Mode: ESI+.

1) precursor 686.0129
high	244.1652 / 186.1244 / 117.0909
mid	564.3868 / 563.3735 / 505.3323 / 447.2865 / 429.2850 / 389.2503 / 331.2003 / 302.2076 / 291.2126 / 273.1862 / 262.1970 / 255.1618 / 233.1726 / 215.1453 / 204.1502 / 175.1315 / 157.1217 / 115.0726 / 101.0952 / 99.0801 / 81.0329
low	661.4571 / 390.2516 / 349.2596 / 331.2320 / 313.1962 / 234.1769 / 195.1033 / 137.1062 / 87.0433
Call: Fragments with one fitting formula: 157.1217 C9H17O2+, 117.0909 C6H13O2+, 99.0801 C6H11O+, 81.0329 C5H5O+. Retention time: 8.0 min.

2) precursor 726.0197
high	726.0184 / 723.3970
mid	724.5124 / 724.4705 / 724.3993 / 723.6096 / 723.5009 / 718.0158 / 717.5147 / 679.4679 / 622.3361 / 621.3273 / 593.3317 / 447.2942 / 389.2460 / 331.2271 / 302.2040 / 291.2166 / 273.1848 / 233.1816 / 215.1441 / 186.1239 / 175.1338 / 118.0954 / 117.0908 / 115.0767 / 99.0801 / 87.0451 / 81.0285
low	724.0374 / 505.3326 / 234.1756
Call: Fragments with one fitting formula: 117.0908 C6H13O2+, 99.0801 C6H11O+. Retention time: 8.2 min.

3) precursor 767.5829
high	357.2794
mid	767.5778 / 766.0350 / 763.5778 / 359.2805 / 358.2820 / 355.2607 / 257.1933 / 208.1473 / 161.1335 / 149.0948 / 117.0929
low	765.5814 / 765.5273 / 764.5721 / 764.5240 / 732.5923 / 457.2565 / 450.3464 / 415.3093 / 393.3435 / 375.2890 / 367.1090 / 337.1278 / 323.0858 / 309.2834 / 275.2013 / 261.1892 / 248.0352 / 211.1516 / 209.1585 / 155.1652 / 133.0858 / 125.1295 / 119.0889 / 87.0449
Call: The ion is C48H79O7+. A better scan would help confirm this. Retention time: 8.1 min.

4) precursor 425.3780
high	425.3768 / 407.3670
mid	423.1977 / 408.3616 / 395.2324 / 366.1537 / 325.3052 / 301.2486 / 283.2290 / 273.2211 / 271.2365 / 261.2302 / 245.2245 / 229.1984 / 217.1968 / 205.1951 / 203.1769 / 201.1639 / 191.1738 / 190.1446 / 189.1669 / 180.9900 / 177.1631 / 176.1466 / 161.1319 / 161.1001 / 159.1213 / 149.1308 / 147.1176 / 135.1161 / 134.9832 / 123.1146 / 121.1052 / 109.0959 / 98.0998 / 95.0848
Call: The ion is C30H49O+. Much of the strong signal is not assigned to this ion. Retention time: 8.1 min.

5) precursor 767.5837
high	357.2783 [C24H37O2+]
mid	749.5751 / 731.5620 / 358.2817
low	766.0099 / 765.5485 / 765.4753 / 750.5695 / 733.5386 / 732.5656 / 714.5518 / 713.5370 / 439.0950 / 375.2968 / 359.2913 / 358.2227 / 337.1111 / 321.2570 / 275.2017 / 263.2021 / 261.1848 [C17H25O2+] / 243.2037 / 221.1529 / 220.1776 / 202.1682 / 196.1390 / 189.1659 / 181.1194 / 175.1474 / 169.1023 / 161.1340 / 147.1166 [C11H15+] / 135.1185 / 134.1044 / 121.0993 / 87.0492
Call: [M+H]+ of C48H78O7; a weak lead is CC(CCC(=O)OC(=O)CCC(C)C1CCC2C3C(O)CC4CC(O)CCC4(C)C3CCC12C)C1CCC2C3C(O)CC4CC(O)CCC4(C)C3CCC12C or something close to it. Class: Steroids and steroid derivatives. A better scan would help confirm this. Confidence 0.69. Retention time: 8.1 min.

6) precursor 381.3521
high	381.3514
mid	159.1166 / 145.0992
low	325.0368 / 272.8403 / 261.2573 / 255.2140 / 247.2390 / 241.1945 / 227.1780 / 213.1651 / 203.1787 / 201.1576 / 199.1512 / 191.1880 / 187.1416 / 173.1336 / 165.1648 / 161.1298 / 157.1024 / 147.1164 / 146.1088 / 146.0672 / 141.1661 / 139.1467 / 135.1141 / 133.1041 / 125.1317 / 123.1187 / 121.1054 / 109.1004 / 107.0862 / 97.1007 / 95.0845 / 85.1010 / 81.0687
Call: Best ion formula, uncertain: C28H45+. A better scan would help confirm this. Retention time: 8.1 min.

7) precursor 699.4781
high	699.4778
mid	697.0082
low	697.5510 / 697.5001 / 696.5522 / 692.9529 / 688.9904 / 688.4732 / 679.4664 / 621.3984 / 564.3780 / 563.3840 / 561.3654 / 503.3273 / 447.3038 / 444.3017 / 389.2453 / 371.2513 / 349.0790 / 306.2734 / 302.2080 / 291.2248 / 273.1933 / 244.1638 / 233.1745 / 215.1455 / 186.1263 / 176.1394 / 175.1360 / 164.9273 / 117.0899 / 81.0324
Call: Best ion formula, uncertain: C40H68NaO8+. Another ion of the same compound would help confirm this. Retention time: 8.0 min.

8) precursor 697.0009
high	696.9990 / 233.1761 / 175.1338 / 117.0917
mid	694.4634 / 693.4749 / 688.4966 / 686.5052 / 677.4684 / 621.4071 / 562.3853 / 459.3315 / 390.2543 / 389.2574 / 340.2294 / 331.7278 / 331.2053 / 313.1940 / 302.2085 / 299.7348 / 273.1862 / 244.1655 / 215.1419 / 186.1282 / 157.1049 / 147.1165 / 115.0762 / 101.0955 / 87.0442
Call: Fragments with one fitting formula: 147.1165 C11H15+, 101.0955 C6H13O+, 87.0442 C4H7O2+. Retention time: 8.0 min.

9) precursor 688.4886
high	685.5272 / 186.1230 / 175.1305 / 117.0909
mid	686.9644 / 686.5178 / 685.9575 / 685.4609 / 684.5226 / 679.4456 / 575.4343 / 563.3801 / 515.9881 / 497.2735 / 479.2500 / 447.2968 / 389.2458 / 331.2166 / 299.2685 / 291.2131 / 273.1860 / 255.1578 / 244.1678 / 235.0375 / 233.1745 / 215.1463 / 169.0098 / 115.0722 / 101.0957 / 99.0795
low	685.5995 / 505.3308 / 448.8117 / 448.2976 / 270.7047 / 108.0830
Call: Fragments with one fitting formula: 117.0909 C6H13O2+, 101.0957 C6H13O+. Retention time: 8.0 min.

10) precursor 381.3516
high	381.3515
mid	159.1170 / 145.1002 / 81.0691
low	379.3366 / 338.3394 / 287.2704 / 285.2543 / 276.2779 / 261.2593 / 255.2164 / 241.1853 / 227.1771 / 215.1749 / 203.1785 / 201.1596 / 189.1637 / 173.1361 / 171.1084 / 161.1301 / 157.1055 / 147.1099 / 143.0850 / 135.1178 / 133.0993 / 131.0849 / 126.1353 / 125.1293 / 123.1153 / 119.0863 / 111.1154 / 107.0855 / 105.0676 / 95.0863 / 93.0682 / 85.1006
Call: Best ion formula, uncertain: C28H45+. Retention time: 8.1 min.

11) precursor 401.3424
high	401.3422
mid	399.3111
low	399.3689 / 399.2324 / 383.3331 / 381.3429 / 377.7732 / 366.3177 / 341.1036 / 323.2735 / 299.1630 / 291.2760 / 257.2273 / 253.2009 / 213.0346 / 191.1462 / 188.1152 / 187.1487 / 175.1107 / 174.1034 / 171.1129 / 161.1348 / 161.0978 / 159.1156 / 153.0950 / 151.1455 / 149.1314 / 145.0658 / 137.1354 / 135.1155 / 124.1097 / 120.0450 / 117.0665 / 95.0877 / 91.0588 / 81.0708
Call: The ion is C27H45O2+. A better scan would help confirm this. Retention time: 8.0 min.

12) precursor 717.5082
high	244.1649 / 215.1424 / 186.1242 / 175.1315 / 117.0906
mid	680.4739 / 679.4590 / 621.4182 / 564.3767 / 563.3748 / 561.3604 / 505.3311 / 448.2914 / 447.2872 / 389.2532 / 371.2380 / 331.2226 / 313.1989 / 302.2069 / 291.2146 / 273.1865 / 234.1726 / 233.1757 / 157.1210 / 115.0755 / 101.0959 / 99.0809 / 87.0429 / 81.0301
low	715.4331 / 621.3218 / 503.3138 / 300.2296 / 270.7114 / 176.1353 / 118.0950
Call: Fragments with one fitting formula: 117.0906 C6H13O2+, 115.0755 C6H11O2+, 101.0959 C6H13O+. Retention time: 8.2 min.

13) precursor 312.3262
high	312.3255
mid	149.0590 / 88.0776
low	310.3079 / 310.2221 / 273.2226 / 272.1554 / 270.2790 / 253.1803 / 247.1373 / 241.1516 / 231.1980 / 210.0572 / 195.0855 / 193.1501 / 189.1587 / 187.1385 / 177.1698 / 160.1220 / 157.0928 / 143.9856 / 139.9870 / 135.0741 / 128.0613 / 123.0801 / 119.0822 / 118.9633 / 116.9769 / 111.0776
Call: The ion is C20H42NO+. A better scan would help confirm this. Retention time: 8.0 min.

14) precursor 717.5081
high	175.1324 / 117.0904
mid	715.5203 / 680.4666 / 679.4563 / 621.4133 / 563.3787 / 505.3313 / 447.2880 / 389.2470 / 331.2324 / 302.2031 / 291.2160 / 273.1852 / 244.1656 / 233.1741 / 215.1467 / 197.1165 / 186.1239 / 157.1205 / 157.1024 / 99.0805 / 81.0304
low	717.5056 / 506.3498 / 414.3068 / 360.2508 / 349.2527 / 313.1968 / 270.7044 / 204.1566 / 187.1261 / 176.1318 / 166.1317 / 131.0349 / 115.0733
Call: Fragments with one fitting formula: 117.0904 C6H13O2+, 99.0805 C6H11O+. Retention time: 8.2 min.

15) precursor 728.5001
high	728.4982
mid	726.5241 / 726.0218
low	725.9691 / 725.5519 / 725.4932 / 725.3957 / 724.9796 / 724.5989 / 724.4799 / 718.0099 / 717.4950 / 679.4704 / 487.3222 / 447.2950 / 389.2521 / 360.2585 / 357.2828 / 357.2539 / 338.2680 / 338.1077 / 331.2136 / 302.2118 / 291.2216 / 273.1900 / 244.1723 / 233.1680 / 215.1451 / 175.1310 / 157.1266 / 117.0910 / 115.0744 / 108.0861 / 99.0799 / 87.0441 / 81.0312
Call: Fragments with one fitting formula: 117.0910 C6H13O2+, 99.0799 C6H11O+, 87.0441 C4H7O2+. Retention time: 8.2 min.

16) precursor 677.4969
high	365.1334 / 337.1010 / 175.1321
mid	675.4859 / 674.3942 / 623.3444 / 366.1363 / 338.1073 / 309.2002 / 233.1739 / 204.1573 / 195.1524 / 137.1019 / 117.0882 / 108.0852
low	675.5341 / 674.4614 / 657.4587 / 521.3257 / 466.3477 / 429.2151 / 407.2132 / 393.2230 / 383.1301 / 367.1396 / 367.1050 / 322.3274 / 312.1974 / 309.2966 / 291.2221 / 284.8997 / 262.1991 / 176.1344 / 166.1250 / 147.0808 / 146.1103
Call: Best ion formula, uncertain: C40H69O8+. A better scan would help confirm this. Retention time: 8.0 min.

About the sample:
Species: Homo sapiens
Mass spectrometer: maXis
Material: feces
Dataset: Danone fermentation study
